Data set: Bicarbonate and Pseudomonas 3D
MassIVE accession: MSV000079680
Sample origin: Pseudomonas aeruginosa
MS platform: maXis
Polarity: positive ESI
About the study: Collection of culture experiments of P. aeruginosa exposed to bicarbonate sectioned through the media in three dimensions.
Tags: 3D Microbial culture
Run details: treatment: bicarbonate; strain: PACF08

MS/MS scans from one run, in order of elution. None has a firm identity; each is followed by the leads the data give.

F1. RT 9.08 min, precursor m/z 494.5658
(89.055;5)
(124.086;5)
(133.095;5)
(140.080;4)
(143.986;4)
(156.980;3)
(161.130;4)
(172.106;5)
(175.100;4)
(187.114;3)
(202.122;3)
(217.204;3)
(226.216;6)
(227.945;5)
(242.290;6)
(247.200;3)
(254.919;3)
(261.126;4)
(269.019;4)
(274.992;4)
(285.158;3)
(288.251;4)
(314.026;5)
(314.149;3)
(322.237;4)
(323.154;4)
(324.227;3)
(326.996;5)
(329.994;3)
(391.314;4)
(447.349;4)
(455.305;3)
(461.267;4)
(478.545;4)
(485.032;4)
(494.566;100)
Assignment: Ion formula probably C34H72N+. This scan alone may not settle the call.

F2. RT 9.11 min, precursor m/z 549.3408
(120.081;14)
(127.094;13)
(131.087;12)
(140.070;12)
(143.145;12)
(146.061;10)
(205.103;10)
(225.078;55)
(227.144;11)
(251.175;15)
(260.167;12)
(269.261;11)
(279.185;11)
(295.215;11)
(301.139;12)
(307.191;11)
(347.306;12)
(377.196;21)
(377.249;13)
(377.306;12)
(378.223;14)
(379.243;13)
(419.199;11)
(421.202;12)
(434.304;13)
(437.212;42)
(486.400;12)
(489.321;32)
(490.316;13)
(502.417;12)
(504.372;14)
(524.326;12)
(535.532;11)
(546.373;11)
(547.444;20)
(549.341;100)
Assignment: Neutral losses: C2H4O2 to 489.321. Fragments with one fitting formula: 131.087 C10H11+, 120.081 C8H10N+. Possible markers: 120.081 (phenylalanine immonium).

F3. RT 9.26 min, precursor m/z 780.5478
(86.094;11)
(87.994;10)
(117.087;13)
(120.083;12)
(146.985;19) (C4H4O4P+)
(149.165;9)
(165.086;13)
(181.100;12) (C14H13+)
(184.075;100) (C12H10NO+)
(185.089;10)
(206.058;11) (C7H13NO4P+)
(282.175;11)
(287.226;10) (C19H29NO+•)
(308.992;10)
(330.276;13)
(371.158;9)
(373.275;9) (C24H37O3+)
(377.226;10)
(390.301;10) (C24H40NO3+)
(399.282;11)
(403.324;9)
(406.299;9)
(415.316;10)
(447.345;10) (C28H47O4+)
(464.089;10)
(572.446;10) (C32H63NO5P+)
(575.492;11)
(577.522;12)
(597.494;24)
(598.495;21)
(599.500;14) (C39H67O4+)
(721.471;31)
(776.511;10)
(776.572;12)
(777.414;10)
(780.549;38) (C44H79NO8P+ (precursor))
Assignment: A weak lead: PC 36:5, C44H78NO8P, [M+H]+. This scan alone may not settle the call.

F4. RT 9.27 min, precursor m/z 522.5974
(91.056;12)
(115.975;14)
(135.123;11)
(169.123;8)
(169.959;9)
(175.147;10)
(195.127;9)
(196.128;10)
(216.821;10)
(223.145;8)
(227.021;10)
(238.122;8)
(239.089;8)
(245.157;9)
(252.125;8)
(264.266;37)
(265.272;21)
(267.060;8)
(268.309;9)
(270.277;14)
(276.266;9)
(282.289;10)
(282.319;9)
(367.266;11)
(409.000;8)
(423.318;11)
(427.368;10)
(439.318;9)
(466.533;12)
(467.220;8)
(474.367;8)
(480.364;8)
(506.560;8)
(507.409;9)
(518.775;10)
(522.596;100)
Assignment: Ion formula probably C36H76N+.

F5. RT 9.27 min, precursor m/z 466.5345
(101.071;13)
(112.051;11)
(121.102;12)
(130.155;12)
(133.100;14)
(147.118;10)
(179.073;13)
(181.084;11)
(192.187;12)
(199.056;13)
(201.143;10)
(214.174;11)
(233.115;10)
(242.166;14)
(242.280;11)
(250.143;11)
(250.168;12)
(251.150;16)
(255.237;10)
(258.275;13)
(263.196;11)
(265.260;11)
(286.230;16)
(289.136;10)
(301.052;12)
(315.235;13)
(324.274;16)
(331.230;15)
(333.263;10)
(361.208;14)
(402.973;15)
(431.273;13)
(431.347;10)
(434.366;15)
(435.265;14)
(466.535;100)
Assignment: Ion formula probably C32H68N+. Much of the strong signal is not assigned to this ion.

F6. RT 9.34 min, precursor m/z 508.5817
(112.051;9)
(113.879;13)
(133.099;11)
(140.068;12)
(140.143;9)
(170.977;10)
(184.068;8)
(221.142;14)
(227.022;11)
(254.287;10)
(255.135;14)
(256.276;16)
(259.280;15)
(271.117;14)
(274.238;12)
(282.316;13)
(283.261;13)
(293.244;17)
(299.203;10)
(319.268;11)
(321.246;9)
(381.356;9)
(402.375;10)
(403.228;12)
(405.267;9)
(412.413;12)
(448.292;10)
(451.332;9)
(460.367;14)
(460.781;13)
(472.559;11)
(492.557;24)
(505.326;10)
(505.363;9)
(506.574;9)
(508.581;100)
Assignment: Ion formula probably C35H74N+. Much of the strong signal is not assigned to this ion.

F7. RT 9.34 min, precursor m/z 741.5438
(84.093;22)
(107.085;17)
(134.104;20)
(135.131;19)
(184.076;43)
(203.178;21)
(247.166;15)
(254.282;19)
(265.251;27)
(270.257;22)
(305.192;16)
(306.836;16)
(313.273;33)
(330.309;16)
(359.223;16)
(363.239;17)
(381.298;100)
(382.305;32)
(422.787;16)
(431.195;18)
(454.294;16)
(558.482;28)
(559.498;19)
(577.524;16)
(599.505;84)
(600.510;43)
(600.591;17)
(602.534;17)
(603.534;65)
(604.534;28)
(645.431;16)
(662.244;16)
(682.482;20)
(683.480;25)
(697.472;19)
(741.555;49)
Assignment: Fragments with one fitting formula: 107.085 C8H11+.

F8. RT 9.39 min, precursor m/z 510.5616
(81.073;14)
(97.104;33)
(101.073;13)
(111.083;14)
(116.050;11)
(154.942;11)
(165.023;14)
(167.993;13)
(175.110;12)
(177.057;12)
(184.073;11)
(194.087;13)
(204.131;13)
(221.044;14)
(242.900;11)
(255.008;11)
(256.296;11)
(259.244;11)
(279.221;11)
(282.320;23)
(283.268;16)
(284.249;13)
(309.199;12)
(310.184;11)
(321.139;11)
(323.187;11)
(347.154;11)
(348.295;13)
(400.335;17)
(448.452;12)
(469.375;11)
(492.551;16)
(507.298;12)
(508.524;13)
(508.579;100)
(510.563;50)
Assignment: Ion formula probably C34H72NO+. This scan alone may not settle the call. Much of the strong signal is not assigned to this ion.

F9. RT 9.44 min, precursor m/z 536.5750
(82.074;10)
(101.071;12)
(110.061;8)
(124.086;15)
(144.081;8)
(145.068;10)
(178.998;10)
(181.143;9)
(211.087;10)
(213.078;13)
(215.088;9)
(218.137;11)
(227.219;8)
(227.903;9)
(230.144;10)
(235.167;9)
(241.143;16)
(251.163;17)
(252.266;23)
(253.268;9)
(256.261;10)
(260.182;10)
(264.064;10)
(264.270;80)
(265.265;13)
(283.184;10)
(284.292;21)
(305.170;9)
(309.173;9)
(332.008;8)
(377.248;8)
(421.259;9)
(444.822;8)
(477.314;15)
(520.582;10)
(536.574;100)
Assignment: Ion formula probably C36H74NO+. This scan alone may not settle the call.

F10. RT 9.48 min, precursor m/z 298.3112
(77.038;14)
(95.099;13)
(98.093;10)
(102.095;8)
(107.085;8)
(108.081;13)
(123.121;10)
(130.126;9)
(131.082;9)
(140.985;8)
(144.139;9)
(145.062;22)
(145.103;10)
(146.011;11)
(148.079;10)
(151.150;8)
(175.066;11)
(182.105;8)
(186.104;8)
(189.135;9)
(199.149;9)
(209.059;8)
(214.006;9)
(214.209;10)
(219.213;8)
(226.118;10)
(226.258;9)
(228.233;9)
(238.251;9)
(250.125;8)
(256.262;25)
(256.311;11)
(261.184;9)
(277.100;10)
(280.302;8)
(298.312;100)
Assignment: Ion formula probably C19H40NO+.

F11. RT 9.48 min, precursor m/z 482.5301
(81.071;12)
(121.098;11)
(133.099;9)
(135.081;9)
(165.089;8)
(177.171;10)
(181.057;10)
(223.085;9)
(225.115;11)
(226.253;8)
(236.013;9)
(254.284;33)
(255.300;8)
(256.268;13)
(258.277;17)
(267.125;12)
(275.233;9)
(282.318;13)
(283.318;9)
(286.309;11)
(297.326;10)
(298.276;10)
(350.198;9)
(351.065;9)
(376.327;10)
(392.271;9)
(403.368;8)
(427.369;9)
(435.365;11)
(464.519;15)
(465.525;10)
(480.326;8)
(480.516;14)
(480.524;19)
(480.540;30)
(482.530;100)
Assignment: Ion formula probably C32H68NO+. This scan alone may not settle the call.

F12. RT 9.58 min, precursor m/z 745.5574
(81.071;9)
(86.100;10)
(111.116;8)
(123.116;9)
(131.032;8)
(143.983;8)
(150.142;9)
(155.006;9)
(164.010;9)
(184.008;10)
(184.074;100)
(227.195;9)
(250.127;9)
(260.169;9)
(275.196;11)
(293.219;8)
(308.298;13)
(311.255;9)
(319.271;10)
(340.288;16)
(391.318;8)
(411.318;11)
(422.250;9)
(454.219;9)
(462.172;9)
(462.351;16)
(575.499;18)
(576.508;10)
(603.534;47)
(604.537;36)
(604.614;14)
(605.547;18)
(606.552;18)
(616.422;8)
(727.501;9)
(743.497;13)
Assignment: Neutral losses: C2H8NO4P to 604.537. Fragments with one fitting formula: 111.116 C8H15+, 81.071 C6H9+.

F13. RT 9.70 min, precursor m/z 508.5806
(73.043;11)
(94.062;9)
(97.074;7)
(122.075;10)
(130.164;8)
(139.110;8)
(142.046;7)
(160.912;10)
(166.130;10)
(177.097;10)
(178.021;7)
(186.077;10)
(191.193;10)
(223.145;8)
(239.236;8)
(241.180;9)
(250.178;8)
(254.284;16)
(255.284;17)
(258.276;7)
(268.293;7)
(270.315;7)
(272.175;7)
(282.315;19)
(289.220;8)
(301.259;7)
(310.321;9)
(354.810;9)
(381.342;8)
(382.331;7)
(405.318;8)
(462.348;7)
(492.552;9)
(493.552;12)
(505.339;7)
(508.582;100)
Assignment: Ion formula probably C35H74N+.

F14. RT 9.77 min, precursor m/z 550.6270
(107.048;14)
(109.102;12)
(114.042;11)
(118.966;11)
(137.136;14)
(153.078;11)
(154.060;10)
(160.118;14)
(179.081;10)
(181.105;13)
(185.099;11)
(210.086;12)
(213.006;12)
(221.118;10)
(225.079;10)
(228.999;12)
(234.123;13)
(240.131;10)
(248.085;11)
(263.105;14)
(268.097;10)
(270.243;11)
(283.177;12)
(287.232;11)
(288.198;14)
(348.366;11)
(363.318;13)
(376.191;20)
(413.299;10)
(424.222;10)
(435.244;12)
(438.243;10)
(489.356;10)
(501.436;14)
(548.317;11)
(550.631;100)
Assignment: Ion formula probably C38H80N+. This scan alone may not settle the call. Much of the strong signal is not assigned to this ion.

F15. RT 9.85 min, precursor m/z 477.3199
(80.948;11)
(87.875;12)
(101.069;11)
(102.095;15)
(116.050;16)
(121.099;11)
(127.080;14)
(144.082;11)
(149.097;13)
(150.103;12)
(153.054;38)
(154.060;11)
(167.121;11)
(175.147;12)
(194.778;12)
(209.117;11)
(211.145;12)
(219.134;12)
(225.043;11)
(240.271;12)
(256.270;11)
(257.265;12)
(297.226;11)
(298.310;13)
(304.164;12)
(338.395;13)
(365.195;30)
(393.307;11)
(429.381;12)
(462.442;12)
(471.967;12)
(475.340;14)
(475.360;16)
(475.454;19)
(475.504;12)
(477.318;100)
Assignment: Ion formula probably C26H46NaO6+. This scan alone may not settle the call.

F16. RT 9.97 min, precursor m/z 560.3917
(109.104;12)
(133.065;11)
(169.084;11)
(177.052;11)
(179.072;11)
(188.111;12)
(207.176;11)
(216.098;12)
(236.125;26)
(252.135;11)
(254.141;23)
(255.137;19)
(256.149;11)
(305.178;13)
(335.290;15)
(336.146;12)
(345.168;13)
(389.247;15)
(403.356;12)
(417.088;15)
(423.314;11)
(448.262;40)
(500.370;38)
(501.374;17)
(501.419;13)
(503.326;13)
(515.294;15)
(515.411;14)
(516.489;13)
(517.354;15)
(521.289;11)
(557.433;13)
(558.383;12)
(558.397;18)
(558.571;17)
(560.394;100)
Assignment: Ion formula probably C31H55NNaO6+. This scan alone may not settle the call.
